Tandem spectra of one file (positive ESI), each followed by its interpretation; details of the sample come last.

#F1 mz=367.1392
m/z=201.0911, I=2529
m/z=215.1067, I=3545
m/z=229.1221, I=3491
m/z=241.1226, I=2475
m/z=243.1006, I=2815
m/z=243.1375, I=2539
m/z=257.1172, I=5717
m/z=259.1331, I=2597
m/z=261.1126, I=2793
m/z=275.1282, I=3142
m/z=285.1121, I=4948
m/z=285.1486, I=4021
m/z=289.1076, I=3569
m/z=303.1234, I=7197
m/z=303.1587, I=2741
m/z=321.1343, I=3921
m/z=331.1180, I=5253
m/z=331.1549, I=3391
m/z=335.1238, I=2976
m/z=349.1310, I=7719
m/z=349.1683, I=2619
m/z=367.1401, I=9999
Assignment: Losses from the precursor: 2 H2O to 331.1180, CH2O2 to 321.1343, CH2O2 + H2O to 303.1234. Ion C18H23O8+, likely [M+H]+ of C18H22O8; structure open. Eluted at 4.6 min.

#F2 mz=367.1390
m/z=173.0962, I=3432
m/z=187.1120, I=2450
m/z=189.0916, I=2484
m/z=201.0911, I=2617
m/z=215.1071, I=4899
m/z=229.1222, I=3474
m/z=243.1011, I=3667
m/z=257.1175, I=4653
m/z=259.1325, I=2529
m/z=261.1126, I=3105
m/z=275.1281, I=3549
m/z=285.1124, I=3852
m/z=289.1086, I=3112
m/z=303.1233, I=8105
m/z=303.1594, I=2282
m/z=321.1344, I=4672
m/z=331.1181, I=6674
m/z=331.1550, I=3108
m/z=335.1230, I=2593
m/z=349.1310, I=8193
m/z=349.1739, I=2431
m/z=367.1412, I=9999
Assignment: Losses from the precursor: 2 H2O to 331.1181, CH2O2 to 321.1344, CH2O2 + H2O to 303.1233. Ion formula C18H23O8+; adduct and structure open. May be an in-source fragment. Eluted at 4.4 min.

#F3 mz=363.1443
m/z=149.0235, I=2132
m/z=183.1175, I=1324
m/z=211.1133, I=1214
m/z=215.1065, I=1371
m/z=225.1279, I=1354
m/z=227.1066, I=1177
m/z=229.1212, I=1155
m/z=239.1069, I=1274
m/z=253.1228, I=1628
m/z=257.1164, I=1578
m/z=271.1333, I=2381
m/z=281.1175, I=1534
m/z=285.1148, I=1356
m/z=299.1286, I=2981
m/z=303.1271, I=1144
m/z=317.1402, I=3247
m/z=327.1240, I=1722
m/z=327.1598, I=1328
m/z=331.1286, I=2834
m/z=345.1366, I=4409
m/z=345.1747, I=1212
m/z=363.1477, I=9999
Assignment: Losses from the precursor: 2 H2O to 327.1240, CH2O2 to 317.1402, CH2O2 + H2O to 299.1286. Formula: undetermined. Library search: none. Eluted at 4.7 min.

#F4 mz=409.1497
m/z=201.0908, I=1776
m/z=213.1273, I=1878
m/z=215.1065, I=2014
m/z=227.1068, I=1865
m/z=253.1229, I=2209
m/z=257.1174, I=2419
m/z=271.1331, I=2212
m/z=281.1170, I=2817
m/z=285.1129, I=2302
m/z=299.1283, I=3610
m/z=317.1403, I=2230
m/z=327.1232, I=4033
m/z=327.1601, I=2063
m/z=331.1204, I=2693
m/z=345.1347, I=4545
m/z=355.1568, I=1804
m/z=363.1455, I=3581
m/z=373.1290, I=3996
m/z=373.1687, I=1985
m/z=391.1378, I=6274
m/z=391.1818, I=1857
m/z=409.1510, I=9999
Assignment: Losses from the precursor: 2 H2O to 373.1290, CH2O2 to 363.1455, CH2O2 + H2O to 345.1347. [M+H]+ of C20H24O9; a weak lead is Eurycomanone, C=C1C(O)C2(O)OCC34C(CC5C(C)=CC(=O)C(O)C5(C)C23)OC(=O)C(O)C14O or something close to it. Eluted at 4.7 min.
Chance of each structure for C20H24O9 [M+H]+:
  19% Eurycomanone, C=C1C(O)C2(O)OCC34C(CC5C(C)=CC(=O)C(O)C5(C)C23)OC(=O)C(O)C14O
  9% CC1C(=O)OC2C(O)C34C5CC(C(C)(C)C)C36CC(=O)OC6OC4(C(=O)O5)C12O
  7% CC1=CC(=O)C(O)C2(C)C1CC1OC(=O)C(O)C3(O)C(C)C4(O)C(=O)OCC13C42
  65% something else

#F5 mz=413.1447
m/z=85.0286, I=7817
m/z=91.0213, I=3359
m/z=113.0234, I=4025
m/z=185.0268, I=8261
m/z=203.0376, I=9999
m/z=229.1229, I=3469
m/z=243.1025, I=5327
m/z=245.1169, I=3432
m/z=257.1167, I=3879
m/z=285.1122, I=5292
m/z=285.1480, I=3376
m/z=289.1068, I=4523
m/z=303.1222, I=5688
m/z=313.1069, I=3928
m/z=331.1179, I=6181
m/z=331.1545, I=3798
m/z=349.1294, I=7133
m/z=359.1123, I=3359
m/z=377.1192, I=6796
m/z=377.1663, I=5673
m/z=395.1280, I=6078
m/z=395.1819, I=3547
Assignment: Losses from the precursor: 3 H2O to 359.1123, CH2O2 + H2O to 349.1294. Ion C19H25O10+, likely [M+H]+ of C19H24O10; structure open. Eluted at 4.6 min.

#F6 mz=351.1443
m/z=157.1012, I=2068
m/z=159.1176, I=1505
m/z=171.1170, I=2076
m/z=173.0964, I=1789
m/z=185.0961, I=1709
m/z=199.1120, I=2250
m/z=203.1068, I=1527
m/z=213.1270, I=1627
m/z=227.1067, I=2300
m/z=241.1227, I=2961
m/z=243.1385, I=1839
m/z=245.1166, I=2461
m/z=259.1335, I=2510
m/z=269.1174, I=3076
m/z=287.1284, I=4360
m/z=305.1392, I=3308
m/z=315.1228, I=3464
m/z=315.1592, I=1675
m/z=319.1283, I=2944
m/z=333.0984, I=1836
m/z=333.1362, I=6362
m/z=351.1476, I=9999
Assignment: Losses from the precursor: 2 H2O to 315.1228, CH2O2 to 305.1392, CH2O2 + H2O to 287.1284. Small ions: 171.1170 C13H15+, 157.1012 C12H13+. Formula: undetermined. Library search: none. Eluted at 4.6 min.

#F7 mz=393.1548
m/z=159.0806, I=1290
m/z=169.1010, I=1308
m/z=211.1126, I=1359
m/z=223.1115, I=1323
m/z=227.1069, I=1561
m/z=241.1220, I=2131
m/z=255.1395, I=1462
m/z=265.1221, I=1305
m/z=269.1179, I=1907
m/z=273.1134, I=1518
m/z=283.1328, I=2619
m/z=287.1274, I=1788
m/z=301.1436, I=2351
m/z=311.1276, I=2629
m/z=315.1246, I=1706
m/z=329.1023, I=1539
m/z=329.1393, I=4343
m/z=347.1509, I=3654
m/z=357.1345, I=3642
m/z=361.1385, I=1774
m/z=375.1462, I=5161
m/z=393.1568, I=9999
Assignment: Losses from the precursor: 2 H2O to 357.1345, CH2O2 + H2O to 329.1393. Ion C20H25O8+, likely [M+H]+ of C20H24O8; structure open. Eluted at 4.7 min.

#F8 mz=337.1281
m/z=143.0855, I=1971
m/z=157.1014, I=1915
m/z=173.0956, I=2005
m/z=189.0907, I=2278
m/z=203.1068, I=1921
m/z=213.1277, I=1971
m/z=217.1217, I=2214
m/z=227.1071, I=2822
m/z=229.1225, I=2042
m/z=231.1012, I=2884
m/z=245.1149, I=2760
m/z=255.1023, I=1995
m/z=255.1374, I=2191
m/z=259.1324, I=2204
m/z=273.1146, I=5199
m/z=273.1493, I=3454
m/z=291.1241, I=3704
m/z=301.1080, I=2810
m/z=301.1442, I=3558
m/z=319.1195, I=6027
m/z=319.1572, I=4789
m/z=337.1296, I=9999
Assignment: Losses from the precursor: 2 H2O to 301.1080. Ion formula C17H21O7+; adduct and structure open. Eluted at 4.7 min.

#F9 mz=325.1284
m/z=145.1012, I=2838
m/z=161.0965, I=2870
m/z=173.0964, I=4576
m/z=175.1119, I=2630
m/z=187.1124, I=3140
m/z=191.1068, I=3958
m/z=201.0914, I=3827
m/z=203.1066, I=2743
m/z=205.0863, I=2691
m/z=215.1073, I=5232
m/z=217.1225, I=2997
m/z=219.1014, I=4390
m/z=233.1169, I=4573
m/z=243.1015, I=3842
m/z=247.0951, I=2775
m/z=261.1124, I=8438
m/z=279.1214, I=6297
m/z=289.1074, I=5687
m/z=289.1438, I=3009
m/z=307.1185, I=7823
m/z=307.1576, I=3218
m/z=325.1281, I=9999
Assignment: Losses from the precursor: H2O to 307.1185, 2 H2O to 289.1074, CH2O2 + H2O to 261.1124. Ion C16H21O7+, likely [M+H]+ of C16H20O7; structure open. Eluted at 4.7 min.

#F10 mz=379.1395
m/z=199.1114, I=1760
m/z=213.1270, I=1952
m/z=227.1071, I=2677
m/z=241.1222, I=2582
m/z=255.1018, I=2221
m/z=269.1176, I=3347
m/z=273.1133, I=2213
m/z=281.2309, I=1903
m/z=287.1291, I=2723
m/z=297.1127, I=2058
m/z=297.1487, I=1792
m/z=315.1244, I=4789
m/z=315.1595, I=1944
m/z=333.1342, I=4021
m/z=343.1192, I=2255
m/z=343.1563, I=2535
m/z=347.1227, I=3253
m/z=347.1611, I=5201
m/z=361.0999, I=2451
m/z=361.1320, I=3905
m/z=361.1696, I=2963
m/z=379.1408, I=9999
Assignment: Losses from the precursor: 2 H2O to 343.1192, CH2O2 to 333.1342, CH2O2 + H2O to 315.1244. Ion formula C19H23O8+; adduct and structure open. Eluted at 4.5 min.

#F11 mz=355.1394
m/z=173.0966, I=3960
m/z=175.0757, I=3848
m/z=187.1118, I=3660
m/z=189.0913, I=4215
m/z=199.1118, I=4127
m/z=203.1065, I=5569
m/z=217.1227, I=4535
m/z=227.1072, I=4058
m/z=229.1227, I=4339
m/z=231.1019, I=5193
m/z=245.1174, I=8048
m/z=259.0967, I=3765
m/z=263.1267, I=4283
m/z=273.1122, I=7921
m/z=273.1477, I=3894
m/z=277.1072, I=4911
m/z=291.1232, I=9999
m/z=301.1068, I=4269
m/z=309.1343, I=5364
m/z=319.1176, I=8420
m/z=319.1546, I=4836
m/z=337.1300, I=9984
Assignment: Losses from the precursor: H2O to 337.1300, 2 H2O to 319.1176, CH2O2 to 309.1343, CH2O2 + H2O to 291.1232. Formula: undetermined. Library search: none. Eluted at 4.7 min.

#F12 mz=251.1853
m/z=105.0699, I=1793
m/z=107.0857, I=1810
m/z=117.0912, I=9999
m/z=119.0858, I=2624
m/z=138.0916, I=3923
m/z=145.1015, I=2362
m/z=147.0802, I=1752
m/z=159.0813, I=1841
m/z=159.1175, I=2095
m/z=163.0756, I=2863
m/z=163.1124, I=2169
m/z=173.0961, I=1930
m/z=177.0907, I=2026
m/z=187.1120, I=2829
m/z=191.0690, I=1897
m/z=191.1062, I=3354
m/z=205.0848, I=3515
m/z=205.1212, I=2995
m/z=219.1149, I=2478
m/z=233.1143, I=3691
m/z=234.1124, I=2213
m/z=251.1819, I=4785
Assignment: Ion formula C12H27O5+; adduct and structure open. A better scan would help confirm this. Some main peaks are unassigned, so the spectrum may be mixed. Eluted at 4.7 min.

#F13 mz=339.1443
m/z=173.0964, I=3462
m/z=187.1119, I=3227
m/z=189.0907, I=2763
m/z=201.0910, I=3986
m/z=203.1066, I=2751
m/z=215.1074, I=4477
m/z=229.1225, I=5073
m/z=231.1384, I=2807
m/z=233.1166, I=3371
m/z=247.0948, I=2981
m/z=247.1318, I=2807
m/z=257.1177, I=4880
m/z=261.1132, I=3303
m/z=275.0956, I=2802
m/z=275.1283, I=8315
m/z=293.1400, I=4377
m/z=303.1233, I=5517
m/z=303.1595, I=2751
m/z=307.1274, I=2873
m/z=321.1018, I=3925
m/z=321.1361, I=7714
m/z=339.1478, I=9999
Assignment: Losses from the precursor: 2 H2O to 303.1233, CH2O2 to 293.1400, CH2O2 + H2O to 275.1283. Formula: undetermined. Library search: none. Eluted at 4.5 min.

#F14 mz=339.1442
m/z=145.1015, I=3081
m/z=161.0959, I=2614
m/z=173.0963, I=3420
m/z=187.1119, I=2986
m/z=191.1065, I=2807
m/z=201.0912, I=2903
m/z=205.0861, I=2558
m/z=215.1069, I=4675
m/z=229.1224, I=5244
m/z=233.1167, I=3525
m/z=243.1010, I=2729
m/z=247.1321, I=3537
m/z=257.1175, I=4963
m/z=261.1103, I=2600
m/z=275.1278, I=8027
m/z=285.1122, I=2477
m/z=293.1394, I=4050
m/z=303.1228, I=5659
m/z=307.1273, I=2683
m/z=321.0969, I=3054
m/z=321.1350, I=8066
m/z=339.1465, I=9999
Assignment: Losses from the precursor: H2O to 321.1350, 2 H2O to 303.1228, CH2O2 to 293.1394, CH2O2 + H2O to 275.1278. Small ions: 145.1015 C11H13+. Formula: undetermined. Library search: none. Eluted at 4.6 min.

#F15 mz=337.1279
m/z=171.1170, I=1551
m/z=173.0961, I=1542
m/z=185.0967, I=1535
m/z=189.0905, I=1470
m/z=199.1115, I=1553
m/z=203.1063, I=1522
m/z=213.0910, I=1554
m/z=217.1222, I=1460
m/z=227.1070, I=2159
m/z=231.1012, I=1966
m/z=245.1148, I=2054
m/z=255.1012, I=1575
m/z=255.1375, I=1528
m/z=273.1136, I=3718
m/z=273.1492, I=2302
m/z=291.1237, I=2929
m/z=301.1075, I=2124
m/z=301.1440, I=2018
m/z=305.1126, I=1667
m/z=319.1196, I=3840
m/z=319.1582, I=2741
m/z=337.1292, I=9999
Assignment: Losses from the precursor: 2 H2O to 301.1075, CH2O2 to 291.1237. Ion formula C17H21O7+; adduct and structure open. Eluted at 4.5 min.

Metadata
Source given for the study: environmental samples
Instrument: Q-Exactive
Preparation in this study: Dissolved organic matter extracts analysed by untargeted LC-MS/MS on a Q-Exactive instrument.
Sample: method: Q-Exactive LC-MS/MS; material: seawater dissolved organic matter extract
Title: DOM Scripps Pier - 02162016
Tags: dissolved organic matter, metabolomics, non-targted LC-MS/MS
